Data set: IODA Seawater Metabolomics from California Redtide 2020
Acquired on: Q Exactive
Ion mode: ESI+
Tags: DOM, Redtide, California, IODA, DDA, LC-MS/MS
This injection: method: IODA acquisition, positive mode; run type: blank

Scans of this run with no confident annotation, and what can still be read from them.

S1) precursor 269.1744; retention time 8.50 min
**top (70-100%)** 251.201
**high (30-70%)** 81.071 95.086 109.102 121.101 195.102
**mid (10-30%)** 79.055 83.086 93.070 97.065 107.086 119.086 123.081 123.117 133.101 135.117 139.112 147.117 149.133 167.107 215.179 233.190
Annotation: Ion formula C15H25O4+; adduct and structure open. Estimated probability 0.98.
Peak assignments: 79.055 C6H7+ | 81.071 C6H9+ | 83.086 C6H11+ | 93.070 C7H9+ | 95.086 C7H11+ | 97.065 C6H9O+ | 107.086 C8H11+ | 109.102 C8H13+ | 119.086 C9H11+ | 123.117 C9H15+ | 135.117 C10H15+ | 139.112 C9H15O+ | 147.117 C11H15+ | 149.133 C11H17+ | 167.107 C10H15O2+ | 195.102 C11H15O3+

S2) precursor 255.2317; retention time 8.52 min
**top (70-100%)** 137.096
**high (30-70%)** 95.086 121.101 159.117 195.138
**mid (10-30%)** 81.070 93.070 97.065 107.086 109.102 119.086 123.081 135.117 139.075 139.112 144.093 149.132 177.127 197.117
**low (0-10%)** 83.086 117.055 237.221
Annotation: By mass alone: 109.102 C8H13+, 97.065 C6H9O+, 95.086 C7H11+, 83.086 C6H11+, 81.070 C6H9+.

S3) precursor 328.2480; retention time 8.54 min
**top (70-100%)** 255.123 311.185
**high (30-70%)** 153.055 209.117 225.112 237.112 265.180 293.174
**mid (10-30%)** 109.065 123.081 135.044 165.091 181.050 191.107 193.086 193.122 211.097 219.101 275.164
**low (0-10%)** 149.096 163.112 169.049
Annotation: Best ion formula, uncertain: C18H34NO4+. Some main peaks are unassigned, so the spectrum may be mixed.

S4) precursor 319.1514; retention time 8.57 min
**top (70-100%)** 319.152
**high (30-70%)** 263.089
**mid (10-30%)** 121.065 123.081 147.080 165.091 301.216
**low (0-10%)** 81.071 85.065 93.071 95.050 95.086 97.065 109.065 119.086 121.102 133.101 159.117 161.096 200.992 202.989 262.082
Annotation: Likely formula C16H24O5 ([M+Na]+, ion C16H24NaO5+). Estimated probability 0.89.
Peak assignments: 81.071 C6H9+ | 85.065 C5H9O+ | 93.071 C7H9+ | 95.050 C6H7O+ | 95.086 C7H11+ | 97.065 C6H9O+ | 109.065 C7H9O+ | 119.086 C9H11+ | 121.065 C8H9O+ | 147.080 C10H11O+ | 159.117 C12H15+ | 161.096 C11H13O+ | 165.091 C10H13O2+ | 263.089 C12H16NaO5+ | 319.152 precursor

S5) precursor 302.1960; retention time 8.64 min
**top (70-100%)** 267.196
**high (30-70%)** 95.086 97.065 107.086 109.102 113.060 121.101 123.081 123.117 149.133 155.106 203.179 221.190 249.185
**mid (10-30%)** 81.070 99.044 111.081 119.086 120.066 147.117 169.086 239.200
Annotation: Best ion formula, uncertain: C15H28NO5+. Estimated probability 0.90.
Peak assignments: 81.070 C6H9+ | 95.086 C7H11+ | 97.065 C6H9O+ | 99.044 C5H7O2+ | 107.086 C8H11+ | 109.102 C8H13+ | 111.081 C7H11O+ | 113.060 C6H9O2+ | 119.086 C9H11+ | 120.066 C4H10NO3+ | 123.117 C9H15+ | 147.117 C11H15+ | 149.133 C11H17+ | 155.106 C9H15O2+ | 169.086 C9H13O3+

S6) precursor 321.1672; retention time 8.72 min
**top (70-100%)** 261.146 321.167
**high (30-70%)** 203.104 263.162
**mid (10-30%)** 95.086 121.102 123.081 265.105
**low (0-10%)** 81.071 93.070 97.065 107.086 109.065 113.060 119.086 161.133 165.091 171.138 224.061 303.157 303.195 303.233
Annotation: Likely formula C16H26O5 ([M+Na]+, ion C16H26NaO5+). Estimated probability 0.74.
Ranked candidates for C16H26O5 [M+Na]+: CC1CCC2(C)C(C)C(O)OC3OC4(C)CCC1C32OO4 (0.19) | CC1CCC2C(C)C(=O)OC3OC(C)(C)CCC1C32OO (0.06) | Artemether, COC1OC2OC3(C)CCC4C(C)CCC(C1C)C24OO3 (0.04) | dibutyl 7-oxabicyclo[4.1.0]heptane-1,6-dicarboxylate, CCCCOC(=O)C12CCCCC1(C(=O)OCCCC)O2 (0.03) | not listed (0.68)
Peak assignments: 81.071 C6H9+ | 93.070 C7H9+ | 95.086 C7H11+ | 97.065 C6H9O+ | 107.086 C8H11+ | 109.065 C7H9O+ | 113.060 C6H9O2+ | 119.086 C9H11+ | 161.133 C12H17+ | 165.091 C10H13O2+ | 171.138 C10H19O2+ | 203.104 C11H16NaO2+ | 261.146 C14H22NaO3+ | 263.162 C14H24NaO3+ | 265.105 C12H18NaO5+ | 303.157 C16H24NaO4+ | 321.167 precursor

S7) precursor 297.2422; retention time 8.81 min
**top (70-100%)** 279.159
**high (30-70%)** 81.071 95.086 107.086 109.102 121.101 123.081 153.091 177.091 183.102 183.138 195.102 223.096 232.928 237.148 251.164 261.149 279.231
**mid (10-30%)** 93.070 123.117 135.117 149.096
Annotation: Ion formula C18H33O3+; adduct and structure open. Estimated probability 0.99.
Peak assignments: 81.071 C6H9+ | 93.070 C7H9+ | 95.086 C7H11+ | 107.086 C8H11+ | 109.102 C8H13+ | 123.117 C9H15+ | 135.117 C10H15+ | 149.096 C10H13O+ | 153.091 C9H13O2+ | 183.102 C10H15O3+ | 183.138 C11H19O2+

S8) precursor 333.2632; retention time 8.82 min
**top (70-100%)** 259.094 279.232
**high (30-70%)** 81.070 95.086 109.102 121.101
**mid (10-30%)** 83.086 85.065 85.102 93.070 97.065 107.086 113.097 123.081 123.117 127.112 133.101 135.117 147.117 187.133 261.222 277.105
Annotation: Ion formula C18H37O5+; adduct and structure open. Likely class: Fatty Acyls. Estimated probability 1.00.
Peak assignments: 81.070 C6H9+ | 83.086 C6H11+ | 85.065 C5H9O+ | 85.102 C6H13+ | 93.070 C7H9+ | 95.086 C7H11+ | 97.065 C6H9O+ | 107.086 C8H11+ | 109.102 C8H13+ | 113.097 C7H13O+ | 123.117 C9H15+ | 127.112 C8H15O+ | 135.117 C10H15+ | 147.117 C11H15+ | 187.133 C10H19O3+ | 261.222 C18H29O+ | 279.232 C18H31O2+

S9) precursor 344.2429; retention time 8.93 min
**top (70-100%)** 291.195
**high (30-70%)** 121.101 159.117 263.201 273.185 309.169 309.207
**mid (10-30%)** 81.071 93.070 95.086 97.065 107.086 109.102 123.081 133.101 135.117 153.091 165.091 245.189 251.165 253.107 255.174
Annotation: Likely formula C18H30O5 ([M+NH4]+, ion C18H34NO5+). Estimated probability 0.99.
Peak assignments: 81.071 C6H9+ | 93.070 C7H9+ | 95.086 C7H11+ | 97.065 C6H9O+ | 107.086 C8H11+ | 109.102 C8H13+ | 135.117 C10H15+ | 153.091 C9H13O2+ | 159.117 C12H15+ | 165.091 C10H13O2+ | 251.165 C15H23O3+ | 255.174 C18H23O+ | 263.201 C17H27O2+ | 273.185 C18H25O2+ | 309.207 C18H29O4+

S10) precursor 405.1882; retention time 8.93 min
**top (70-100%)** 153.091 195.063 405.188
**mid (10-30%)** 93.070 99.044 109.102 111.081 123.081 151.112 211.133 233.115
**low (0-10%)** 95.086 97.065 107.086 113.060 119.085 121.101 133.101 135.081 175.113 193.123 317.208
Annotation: Best ion formula, uncertain: C20H30NaO7+. The call may need more than this one scan. Estimated probability 0.50.
Peak assignments: 93.070 C7H9+ | 95.086 C7H11+ | 97.065 C6H9O+ | 99.044 C5H7O2+ | 107.086 C8H11+ | 109.102 C8H13+ | 111.081 C7H11O+ | 113.060 C6H9O2+ | 119.085 C9H11+ | 151.112 C10H15O+ | 153.091 C9H13O2+ | 175.113 C12H15O+ | 193.123 C12H17O2+ | 195.063 C8H12NaO4+ | 211.133 C12H19O3+ | 233.115 C12H18NaO3+ | 405.188 precursor

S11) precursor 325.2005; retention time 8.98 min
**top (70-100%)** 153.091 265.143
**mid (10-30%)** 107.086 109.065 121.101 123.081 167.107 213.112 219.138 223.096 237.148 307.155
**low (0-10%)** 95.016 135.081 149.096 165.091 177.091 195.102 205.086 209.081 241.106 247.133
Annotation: Best ion formula, uncertain: C18H29O5+. Another ion of the same compound would help confirm this. Estimated probability 0.67.
Peak assignments: 107.086 C8H11+ | 109.065 C7H9O+ | 149.096 C10H13O+ | 153.091 C9H13O2+ | 165.091 C10H13O2+ | 167.107 C10H15O2+ | 177.091 C11H13O2+ | 195.102 C11H15O3+ | 209.081 C11H13O4+ | 219.138 C14H19O2+ | 223.096 C12H15O4+ | 237.148 C14H21O3+ | 265.143 C15H21O4+

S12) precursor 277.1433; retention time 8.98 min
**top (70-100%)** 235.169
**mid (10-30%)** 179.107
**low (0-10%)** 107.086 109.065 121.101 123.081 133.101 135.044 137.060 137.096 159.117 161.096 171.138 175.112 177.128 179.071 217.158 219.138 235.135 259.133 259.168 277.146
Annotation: Ion formula C16H21O4+; adduct and structure open. A better scan would help confirm this.

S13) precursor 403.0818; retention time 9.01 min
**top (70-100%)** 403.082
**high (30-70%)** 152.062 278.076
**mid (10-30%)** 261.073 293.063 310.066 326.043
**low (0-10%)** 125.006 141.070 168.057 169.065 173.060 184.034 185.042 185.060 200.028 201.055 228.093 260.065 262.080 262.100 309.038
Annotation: Likely formula C24H18O2S2 ([M+H]+, ion C24H19O2S2+). Likely class: Benzene and substituted derivatives. Estimated probability 0.74.
Ranked candidates: 1-(benzenesulfinyl)-4-[4-(benzenesulfinyl)phenyl]benzene, O=S(c1ccccc1)c1ccc(-c2ccc(S(=O)c3ccccc3)cc2)cc1 as [M+H]+ (0.44) | O=S(c1ccccc1)c1ccc([S+](=O)(c2ccccc2)c2ccccc2)cc1 as [M]+ (in silico) (0.04) | not listed (0.52)
Peak assignments: 125.006 C6H5OS+ | 152.062 C12H8+• | 169.065 C12H9O+ | 173.060 C11H9O2+ | 185.042 C12H9S+ | 185.060 C12H9O2+ | 261.073 C18H13S+ | 278.076 C18H14OS+• | 293.063 C18H13O2S+ | 326.043 C18H14O2S2+• | 403.082 precursor

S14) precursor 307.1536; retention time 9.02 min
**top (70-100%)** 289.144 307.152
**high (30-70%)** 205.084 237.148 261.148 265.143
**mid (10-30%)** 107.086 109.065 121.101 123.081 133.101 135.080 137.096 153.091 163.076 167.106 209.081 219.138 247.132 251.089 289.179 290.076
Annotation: Losses from the precursor: H2O to 289.144, C2H2O to 265.143, CH2O2 to 261.148. By mass alone: 109.065 C7H9O+, 107.086 C8H11+.

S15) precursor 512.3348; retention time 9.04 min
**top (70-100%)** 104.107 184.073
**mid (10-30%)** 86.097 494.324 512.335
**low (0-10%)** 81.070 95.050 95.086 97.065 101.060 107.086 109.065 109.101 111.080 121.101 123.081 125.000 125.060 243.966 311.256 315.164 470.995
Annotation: A weak lead: LPC 16:0;O, C24H50NO8P, [M+H]+. Estimated probability 0.97.
Peak assignments: 86.097 C5H12N+ | 104.107 C5H14NO+ | 125.000 C2H6O4P+ | 184.073 C5H15NO4P+ | 494.324 C24H49NO7P+ | 512.335 precursor

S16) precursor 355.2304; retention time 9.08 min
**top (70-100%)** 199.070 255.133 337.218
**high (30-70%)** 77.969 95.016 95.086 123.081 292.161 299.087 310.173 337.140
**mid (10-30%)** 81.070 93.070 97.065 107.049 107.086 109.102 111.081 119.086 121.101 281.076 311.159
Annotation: Losses from the precursor: C2H7N to 310.173. By mass alone: 119.086 C9H11+, 111.081 C7H11O+, 109.102 C8H13+, 107.086 C8H11+, 107.049 C7H7O+, 97.065 C6H9O+, 95.086 C7H11+, 93.070 C7H9+, 81.070 C6H9+.

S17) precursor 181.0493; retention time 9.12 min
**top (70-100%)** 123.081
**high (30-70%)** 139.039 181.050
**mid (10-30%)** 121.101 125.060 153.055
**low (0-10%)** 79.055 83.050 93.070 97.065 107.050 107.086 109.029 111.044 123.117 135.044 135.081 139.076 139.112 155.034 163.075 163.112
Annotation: Best ion formula, uncertain: C9H9O4+.

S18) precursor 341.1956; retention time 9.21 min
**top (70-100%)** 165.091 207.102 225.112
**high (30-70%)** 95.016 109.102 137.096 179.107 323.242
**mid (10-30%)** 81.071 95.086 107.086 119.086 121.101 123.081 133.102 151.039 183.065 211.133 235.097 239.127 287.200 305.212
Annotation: Likely formula C18H28O6 ([M+H]+, ion C18H29O6+). Estimated probability 0.90.
Peak assignments: 81.071 C6H9+ | 95.086 C7H11+ | 107.086 C8H11+ | 109.102 C8H13+ | 119.086 C9H11+ | 151.039 C8H7O3+ | 165.091 C10H13O2+ | 179.107 C11H15O2+ | 183.065 C9H11O4+ | 207.102 C12H15O3+ | 211.133 C12H19O3+ | 225.112 C12H17O4+

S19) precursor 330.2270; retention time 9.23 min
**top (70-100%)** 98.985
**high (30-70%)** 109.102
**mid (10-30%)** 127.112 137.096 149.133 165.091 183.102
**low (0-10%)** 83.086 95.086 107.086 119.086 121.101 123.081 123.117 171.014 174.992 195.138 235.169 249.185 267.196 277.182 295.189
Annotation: Likely formula C17H28O5 ([M+NH4]+, ion C17H32NO5+). Estimated probability 0.86.
Peak assignments: 83.086 C6H11+ | 95.086 C7H11+ | 107.086 C8H11+ | 109.102 C8H13+ | 119.086 C9H11+ | 123.117 C9H15+ | 127.112 C8H15O+ | 149.133 C11H17+ | 165.091 C10H13O2+ | 183.102 C10H15O3+ | 195.138 C12H19O2+ | 235.169 C15H23O2+ | 267.196 C16H27O3+

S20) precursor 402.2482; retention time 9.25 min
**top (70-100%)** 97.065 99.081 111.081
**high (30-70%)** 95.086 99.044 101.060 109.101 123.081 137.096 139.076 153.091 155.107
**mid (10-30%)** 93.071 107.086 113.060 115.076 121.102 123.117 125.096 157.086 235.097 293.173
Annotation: Best ion formula, uncertain: C20H36NO7+. Estimated probability 0.80.
Peak assignments: 93.071 C7H9+ | 95.086 C7H11+ | 97.065 C6H9O+ | 99.044 C5H7O2+ | 99.081 C6H11O+ | 101.060 C5H9O2+ | 107.086 C8H11+ | 109.101 C8H13+ | 111.081 C7H11O+ | 113.060 C6H9O2+ | 115.076 C6H11O2+ | 123.117 C9H15+ | 125.096 C8H13O+ | 139.076 C8H11O2+ | 153.091 C9H13O2+ | 155.107 C9H15O2+ | 157.086 C8H13O3+

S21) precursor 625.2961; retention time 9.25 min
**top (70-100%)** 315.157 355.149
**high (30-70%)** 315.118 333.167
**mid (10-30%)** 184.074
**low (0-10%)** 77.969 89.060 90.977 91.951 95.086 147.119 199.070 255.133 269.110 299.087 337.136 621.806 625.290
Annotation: Ranked ion formulas (unconfirmed): C30H45N2O12+ (82% of fragment height).

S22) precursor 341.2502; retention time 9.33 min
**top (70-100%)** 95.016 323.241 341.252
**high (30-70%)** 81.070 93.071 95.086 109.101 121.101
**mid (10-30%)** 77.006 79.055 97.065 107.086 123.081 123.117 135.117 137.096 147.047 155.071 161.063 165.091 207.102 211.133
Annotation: Losses from the precursor: H2O to 323.241. By mass alone: 135.117 C10H15+, 123.117 C9H15+, 109.101 C8H13+, 107.086 C8H11+, 97.065 C6H9O+, 95.086 C7H11+, 93.071 C7H9+, 81.070 C6H9+, 79.055 C6H7+. Ranked ion formulas (unconfirmed): C20H37O2S+ (84% of fragment height).
